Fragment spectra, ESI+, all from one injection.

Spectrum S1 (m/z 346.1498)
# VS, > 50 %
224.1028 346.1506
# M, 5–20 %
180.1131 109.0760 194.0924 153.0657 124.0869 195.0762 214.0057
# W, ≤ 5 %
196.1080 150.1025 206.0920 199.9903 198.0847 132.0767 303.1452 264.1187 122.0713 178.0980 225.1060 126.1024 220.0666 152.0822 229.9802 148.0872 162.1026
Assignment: Best ion formula, uncertain: C16H20N5O4+. Estimated probability 0.57. Eluted at 39 s.
Assigned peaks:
m/z 346.1506 C16H20N5O4+ precursor
m/z 224.1028 C10H14N3O3+
m/z 196.1080 C9H14N3O2+
m/z 195.0762 C9H11N2O3+
m/z 194.0924 C9H12N3O2+
m/z 180.1131 C9H14N3O+
m/z 153.0657 C7H9N2O2+
m/z 124.0869 C6H10N3+
m/z 109.0760 C6H9N2+

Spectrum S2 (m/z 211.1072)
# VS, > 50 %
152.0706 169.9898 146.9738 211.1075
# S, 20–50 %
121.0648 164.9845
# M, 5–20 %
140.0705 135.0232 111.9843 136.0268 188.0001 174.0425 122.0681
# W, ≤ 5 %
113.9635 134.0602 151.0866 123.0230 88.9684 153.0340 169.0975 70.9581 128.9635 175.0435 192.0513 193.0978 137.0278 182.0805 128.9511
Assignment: Low-mass fragments fit 152.0706 C8H10NO2+, 140.0705 C7H10NO2+, 121.0648 C8H9O+. Eluted at 124 s.

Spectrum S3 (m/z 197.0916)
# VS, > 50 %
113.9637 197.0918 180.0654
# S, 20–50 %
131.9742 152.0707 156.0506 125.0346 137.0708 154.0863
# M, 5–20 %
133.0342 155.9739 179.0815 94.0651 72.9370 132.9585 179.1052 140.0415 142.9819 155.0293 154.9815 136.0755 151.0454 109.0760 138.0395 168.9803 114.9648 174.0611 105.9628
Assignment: Precursor loses NH3 to 180.0654, HNCO to 154.0863, CH3NO to 152.0707, C2H4O2 to 137.0708. Low-mass fragments fit 154.0863 C8H12NO2+, 152.0707 C8H10NO2+, 137.0708 C7H9N2O+, 136.0755 C8H10NO+, 125.0346 C5H5N2O2+, 109.0760 C6H9N2+, 94.0651 C6H8N+. Eluted at 124 s.

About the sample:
Species: Felis chaus
MS platform: Q Exactive
Preparation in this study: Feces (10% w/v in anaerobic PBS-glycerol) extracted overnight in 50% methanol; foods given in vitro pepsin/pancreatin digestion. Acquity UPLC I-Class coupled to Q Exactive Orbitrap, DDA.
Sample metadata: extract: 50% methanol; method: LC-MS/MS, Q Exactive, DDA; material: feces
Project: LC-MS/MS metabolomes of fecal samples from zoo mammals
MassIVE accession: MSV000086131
